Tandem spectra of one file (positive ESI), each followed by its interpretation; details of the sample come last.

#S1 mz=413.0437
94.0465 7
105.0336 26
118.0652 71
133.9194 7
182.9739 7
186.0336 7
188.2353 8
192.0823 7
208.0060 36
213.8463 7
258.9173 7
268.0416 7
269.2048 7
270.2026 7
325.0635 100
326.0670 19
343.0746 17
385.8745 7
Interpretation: Reads as iron adduct ion (FeC18H17N2O6+). Retention 79 s.

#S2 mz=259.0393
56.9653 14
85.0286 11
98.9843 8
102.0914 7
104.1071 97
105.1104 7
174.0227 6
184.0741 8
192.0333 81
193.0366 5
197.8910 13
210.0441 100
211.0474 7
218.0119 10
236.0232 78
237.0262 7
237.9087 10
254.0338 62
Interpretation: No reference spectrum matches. No confident formula. Fragments with one fitting formula: 85.0286 C4H5O2+. Retention 80 s.

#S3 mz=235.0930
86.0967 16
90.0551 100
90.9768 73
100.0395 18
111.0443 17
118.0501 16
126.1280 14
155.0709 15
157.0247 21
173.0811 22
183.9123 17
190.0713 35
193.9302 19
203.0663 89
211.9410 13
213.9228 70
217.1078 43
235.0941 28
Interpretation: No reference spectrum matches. No confident formula. Mass differences fit CH4O to 203.0663, CH3NO to 190.0713. Fragments with one fitting formula: 173.0811 C8H13O4+, 155.0709 C8H11O3+, 118.0501 C4H8NO3+, 111.0443 C6H7O2+, 100.0395 C4H6NO2+, 90.0551 C3H8NO2+. Retention 84 s.

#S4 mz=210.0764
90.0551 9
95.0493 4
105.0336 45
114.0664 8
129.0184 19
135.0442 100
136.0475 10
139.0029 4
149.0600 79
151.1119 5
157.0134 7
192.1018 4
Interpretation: Tentative composition C10H12NO4+. The call may need more than this one scan. Retention 88 s.
Peak formulas, by exact mass: m/z 90.0551 C3H8NO2+ | m/z 95.0493 C6H7O+ | m/z 105.0336 C7H5O+ | m/z 129.0184 C5H5O4+ | m/z 135.0442 C8H7O2+ | m/z 149.0600 C9H9O2+

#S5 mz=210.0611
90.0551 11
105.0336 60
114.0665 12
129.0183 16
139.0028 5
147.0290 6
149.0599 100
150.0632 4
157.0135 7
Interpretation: Tentatively Citric acid, O=C(O)CC(O)(CC(=O)O)C(=O)O (C6H8O7, [M+NH4]+). Some main peaks are unassigned, so the spectrum may be mixed. Retention 94 s.

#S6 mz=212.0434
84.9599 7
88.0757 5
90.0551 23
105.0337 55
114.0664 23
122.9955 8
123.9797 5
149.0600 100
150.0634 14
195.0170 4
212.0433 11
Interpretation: The ion is C4H11N3O5P+. Retention 106 s.

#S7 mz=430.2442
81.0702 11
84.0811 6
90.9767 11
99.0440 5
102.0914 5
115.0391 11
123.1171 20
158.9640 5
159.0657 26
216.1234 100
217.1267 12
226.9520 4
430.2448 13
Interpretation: Tentatively COC(=O)CCC(=O)OCCN1C(C)(C)CC(OC(=O)CCC(=O)OC)CC1(C)C or a related isomer (C21H35NO8, [M+H]+). Likely class: Carboxylic acids and derivatives. Retention 130 s.
Peak formulas, by exact mass: m/z 81.0702 C6H9+ | m/z 84.0811 C5H10N+ | m/z 99.0440 C5H7O2+ | m/z 102.0914 C5H12NO+ | m/z 115.0391 C5H7O3+ | m/z 123.1171 C9H15+ | m/z 159.0657 C7H11O4+ | m/z 216.1234 C10H18NO4+ | m/z 430.2448 C21H36NO8+ (precursor)
Structure candidates for C21H35NO8 [M+H]+, most likely first: COC(=O)CCC(=O)OCCN1C(C)(C)CC(OC(=O)CCC(=O)OC)CC1(C)C, p=0.45 | something else, p=0.55

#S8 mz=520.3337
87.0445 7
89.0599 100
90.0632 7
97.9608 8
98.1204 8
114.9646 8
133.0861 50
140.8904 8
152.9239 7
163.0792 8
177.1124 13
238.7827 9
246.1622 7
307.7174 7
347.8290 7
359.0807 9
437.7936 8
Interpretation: [M+NH4]+ of C22H46O12, probably undecaethylene glycol, OCCOCCOCCOCCOCCOCCOCCOCCOCCOCCOCCO. This scan alone may not settle the call. Retention 133 s.
Peak formulas, by exact mass: m/z 87.0445 C4H7O2+ | m/z 89.0599 C4H9O2+ | m/z 133.0861 C6H13O3+ | m/z 177.1124 C8H17O4+
Structure candidates for C22H46O12 [M+NH4]+, most likely first: undecaethylene glycol, OCCOCCOCCOCCOCCOCCOCCOCCOCCOCCOCCO, p=0.73 | something else, p=0.27

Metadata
Organism or sample type: Mus musculus
Acquired on: Q Exactive
Preparation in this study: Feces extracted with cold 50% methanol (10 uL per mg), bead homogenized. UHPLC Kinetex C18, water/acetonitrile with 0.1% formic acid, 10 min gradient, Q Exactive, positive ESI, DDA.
Method: C18 positive mode DDA Q Exactive
Study: Maternal Infant Mouse Antibiotics
Keywords: antibiotics, milk
